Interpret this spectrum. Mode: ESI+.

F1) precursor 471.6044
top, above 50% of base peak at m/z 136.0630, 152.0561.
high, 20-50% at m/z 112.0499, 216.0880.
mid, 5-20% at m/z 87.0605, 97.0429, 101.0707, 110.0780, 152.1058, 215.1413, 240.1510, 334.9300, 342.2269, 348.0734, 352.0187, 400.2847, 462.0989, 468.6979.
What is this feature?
Fragments with one fitting formula: 112.0499 C4H6N3O+, 101.0707 C4H9N2O+. RT 159 s.

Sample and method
Organism listed for the study: Pseudomonas aeruginosa group
Acquired on: maXis
Study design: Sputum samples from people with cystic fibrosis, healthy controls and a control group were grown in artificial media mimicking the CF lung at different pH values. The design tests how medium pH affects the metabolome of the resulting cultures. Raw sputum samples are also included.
Sample: setting: pH 8.5; material: sputum culture in artificial CF medium; health: cystic fibrosis
Dataset: WinCF pH Experiments
Repository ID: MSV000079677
